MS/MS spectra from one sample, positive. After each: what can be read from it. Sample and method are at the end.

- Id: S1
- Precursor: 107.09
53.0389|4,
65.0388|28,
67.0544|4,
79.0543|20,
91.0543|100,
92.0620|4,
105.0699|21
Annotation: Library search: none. No formula scored well. It comes off at 1013 s.

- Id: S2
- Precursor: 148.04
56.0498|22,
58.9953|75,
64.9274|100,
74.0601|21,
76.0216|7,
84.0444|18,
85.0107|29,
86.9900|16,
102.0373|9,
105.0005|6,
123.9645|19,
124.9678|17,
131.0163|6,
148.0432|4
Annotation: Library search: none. No formula scored well. Small ions: 84.0444 C4H6NO+, 74.0601 C3H8NO+. It comes off at 1014 s.

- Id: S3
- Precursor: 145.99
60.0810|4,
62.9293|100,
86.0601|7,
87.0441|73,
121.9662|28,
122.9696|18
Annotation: Reads as inorganic or metal-containing ion. (p = 0.80). It comes off at 1014 s.

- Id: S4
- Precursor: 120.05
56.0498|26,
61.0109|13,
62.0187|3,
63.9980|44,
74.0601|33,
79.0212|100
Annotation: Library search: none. No formula scored well. Small ions: 56.0498 C3H6N+. It comes off at 1015 s.

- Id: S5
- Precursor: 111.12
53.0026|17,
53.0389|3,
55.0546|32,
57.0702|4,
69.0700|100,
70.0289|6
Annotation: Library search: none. No formula scored well. It comes off at 1015 s.

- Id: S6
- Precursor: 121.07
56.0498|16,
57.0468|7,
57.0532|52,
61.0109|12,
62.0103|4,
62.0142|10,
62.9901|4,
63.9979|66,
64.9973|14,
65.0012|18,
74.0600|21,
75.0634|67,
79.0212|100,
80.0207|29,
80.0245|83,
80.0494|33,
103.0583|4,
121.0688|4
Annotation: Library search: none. No formula scored well. It comes off at 1017 s.

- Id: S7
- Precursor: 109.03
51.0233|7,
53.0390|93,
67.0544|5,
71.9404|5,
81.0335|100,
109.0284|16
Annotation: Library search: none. No formula scored well. Small ions: 81.0335 C5H5O+, 53.0390 C4H5+, 51.0233 C4H3+. It comes off at 1018 s.

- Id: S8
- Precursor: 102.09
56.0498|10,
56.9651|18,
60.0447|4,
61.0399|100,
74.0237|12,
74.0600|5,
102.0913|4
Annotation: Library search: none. No formula scored well. Small ions: 74.0600 C3H8NO+, 56.0498 C3H6N+. It comes off at 1018 s.

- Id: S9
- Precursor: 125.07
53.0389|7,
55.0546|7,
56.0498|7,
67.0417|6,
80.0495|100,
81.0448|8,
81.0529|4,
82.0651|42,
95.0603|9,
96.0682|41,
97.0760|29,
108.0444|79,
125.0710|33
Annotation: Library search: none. No formula scored well. Small ions: 108.0444 C6H6NO+, 97.0760 C5H9N2+, 95.0603 C5H7N2+, 82.0651 C5H8N+, 81.0448 C4H5N2+, 80.0495 C5H6N+, 56.0498 C3H6N+, 55.0546 C4H7+, 53.0389 C4H5+. It comes off at 1018 s.

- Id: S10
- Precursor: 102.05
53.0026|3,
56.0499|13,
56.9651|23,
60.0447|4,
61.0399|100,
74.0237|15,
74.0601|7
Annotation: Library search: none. No formula scored well. It comes off at 1018 s.

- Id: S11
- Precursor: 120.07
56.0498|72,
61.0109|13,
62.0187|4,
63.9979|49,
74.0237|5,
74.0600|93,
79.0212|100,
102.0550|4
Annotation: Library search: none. No formula scored well. It comes off at 1019 s.

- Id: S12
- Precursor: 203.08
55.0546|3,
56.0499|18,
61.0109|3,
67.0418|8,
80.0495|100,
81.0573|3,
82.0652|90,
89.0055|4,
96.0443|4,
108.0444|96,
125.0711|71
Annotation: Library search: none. No formula scored well. Small ions: 125.0711 C6H9N2O+, 108.0444 C6H6NO+, 82.0652 C5H8N+, 80.0495 C5H6N+, 56.0499 C3H6N+. It comes off at 1021 s.

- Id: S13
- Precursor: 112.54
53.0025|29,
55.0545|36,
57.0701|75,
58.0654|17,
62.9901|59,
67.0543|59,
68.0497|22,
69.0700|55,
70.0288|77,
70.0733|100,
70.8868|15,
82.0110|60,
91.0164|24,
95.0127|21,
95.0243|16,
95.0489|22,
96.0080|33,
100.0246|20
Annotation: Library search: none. No formula scored well. It comes off at 1022 s.

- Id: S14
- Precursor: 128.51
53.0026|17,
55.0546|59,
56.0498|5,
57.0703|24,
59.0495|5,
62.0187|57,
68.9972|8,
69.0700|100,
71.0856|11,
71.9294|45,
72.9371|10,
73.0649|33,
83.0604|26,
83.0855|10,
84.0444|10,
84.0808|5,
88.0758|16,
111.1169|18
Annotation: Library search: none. No formula scored well. It comes off at 1022 s.

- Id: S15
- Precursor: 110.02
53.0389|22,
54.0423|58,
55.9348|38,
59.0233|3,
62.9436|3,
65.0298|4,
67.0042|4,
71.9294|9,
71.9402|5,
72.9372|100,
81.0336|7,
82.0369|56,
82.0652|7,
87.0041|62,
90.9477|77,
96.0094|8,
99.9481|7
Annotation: Reads as inorganic or metal-containing ion. (p = 0.80). It comes off at 1022 s.

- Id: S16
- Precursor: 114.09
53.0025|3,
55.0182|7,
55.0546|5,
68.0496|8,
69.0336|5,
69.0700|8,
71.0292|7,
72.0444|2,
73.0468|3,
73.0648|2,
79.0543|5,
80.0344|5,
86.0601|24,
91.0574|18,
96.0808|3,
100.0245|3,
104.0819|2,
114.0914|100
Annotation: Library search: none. No formula scored well. Small ions: 96.0808 C6H10N+, 86.0601 C4H8NO+, 73.0648 C4H9O+, 72.0444 C3H6NO+, 69.0700 C5H9+, 69.0336 C4H5O+, 68.0496 C4H6N+, 55.0546 C4H7+, 55.0182 C3H3O+. It comes off at 1023 s.

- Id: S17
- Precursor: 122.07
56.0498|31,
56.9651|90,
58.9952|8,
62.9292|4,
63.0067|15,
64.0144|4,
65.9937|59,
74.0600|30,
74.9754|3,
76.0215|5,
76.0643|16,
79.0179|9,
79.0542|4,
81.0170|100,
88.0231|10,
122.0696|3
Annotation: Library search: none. No formula scored well. Small ions: 74.0600 C3H8NO+, 56.0498 C3H6N+. It comes off at 1023 s.

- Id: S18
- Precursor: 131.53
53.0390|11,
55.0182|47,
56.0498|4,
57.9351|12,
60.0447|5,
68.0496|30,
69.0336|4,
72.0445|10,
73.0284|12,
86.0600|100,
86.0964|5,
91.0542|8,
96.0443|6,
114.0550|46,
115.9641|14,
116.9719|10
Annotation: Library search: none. No formula scored well. It comes off at 1024 s.

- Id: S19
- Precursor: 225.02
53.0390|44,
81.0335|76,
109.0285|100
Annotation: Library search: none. No formula scored well. Small ions: 109.0285 C6H5O2+, 81.0335 C5H5O+. It comes off at 1025 s.

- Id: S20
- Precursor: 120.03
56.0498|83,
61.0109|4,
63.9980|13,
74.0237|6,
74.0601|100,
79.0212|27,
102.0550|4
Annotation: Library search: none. No formula scored well. Small ions: 74.0237 C2H4NO2+. It comes off at 1025 s.

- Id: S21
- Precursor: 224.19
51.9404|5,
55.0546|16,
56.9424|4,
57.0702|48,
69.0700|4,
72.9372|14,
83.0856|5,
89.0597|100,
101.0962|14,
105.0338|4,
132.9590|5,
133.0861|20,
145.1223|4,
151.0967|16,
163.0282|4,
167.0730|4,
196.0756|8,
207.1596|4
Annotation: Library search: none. No formula scored well. It comes off at 1026 s.

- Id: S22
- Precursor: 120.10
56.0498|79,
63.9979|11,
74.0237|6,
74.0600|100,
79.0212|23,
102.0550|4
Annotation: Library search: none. No formula scored well. Small ions: 74.0600 C3H8NO+. It comes off at 1026 s.

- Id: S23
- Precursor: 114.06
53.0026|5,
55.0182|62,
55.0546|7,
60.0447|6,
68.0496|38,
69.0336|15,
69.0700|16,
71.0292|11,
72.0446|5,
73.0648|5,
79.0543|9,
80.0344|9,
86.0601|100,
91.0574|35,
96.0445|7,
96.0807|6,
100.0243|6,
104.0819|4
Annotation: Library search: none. No formula scored well. It comes off at 1027 s.

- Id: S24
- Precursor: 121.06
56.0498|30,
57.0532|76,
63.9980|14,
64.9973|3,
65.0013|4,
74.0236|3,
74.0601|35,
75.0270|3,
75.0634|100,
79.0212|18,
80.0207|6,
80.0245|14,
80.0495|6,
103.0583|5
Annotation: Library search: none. No formula scored well. Small ions: 74.0601 C3H8NO+, 56.0498 C3H6N+. It comes off at 1027 s.

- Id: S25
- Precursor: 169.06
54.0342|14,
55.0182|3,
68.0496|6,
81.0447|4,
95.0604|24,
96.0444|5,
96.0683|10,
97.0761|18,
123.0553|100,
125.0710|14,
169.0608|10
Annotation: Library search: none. No formula scored well. Small ions: 125.0710 C6H9N2O+, 123.0553 C6H7N2O+, 97.0761 C5H9N2+, 95.0604 C5H7N2+, 68.0496 C4H6N+, 54.0342 C3H4N+. It comes off at 1029 s.

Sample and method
Mass spectrometer: Q Exactive
Run type: standard
Method: MS/MS fragmentation, positive mode
Material: metabolite standard mixture 3 (sugars, organic acids, phosphates, nucleotides)
Data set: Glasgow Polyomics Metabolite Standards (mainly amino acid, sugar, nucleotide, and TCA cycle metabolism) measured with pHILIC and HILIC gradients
Keywords: Metabolite Standards, Reference Compounds, Amino acids, Sugars, TCA cycle intermediates, pHILIC
Accession: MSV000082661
